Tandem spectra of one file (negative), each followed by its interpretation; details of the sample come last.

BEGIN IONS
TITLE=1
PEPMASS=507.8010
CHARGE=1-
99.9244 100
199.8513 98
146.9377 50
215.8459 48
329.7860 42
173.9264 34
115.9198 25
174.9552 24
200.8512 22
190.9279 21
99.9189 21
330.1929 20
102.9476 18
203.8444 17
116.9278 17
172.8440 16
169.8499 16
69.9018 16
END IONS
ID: Reads as inorganic or metal-containing ion. Estimated probability 0.80. RT = 714 s Energy setting: 30.

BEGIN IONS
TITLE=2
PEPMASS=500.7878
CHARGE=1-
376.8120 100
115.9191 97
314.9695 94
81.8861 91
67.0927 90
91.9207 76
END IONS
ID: Reads as inorganic or metal-containing ion. Estimated probability 0.65. RT = 712 s Energy setting: 30.

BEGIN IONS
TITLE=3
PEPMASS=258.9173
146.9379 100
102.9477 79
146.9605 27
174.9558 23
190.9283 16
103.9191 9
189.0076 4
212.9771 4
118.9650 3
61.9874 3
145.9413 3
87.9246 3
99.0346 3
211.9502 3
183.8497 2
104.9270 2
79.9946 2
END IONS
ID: Reads as inorganic or metal-containing ion. Estimated probability 0.80. RT = 750 s Energy setting: 30.

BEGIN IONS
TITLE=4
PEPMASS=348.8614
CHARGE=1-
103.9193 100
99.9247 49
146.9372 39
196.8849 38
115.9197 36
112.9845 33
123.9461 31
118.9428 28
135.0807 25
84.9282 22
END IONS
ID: Reads as inorganic or metal-containing ion. Estimated probability 0.65. RT = 714 s Energy setting: 30.

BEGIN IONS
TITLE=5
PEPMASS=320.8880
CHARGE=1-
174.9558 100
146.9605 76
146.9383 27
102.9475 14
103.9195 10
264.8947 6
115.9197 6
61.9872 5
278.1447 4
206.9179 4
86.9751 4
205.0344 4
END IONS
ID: Reads as inorganic or metal-containing ion. Estimated probability 0.80. RT = 737 s Energy setting: 30.

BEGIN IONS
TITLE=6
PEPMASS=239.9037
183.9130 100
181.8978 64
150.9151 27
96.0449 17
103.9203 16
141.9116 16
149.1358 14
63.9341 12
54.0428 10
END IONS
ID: Reads as inorganic or metal-containing ion. Estimated probability 0.80. RT = 790 s Energy setting: 30.

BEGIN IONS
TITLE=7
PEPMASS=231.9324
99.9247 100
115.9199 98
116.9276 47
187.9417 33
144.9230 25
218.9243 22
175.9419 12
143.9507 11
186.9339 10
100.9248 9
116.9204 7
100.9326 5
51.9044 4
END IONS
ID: Reads as inorganic or metal-containing ion. Estimated probability 0.80. RT = 724 s Energy setting: 30.

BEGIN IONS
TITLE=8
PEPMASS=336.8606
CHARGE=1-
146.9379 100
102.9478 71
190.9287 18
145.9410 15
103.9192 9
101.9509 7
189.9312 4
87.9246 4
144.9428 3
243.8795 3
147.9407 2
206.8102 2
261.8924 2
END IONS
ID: Reads as inorganic or metal-containing ion. Estimated probability 0.80. RT = 759 s Energy setting: 30.

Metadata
Source given for the study: Reticulitermes speratus
Instrument: Q Exactive
This injection: tissue: King food; organism: Reticulitermes speratus; isolate: KF_MT548
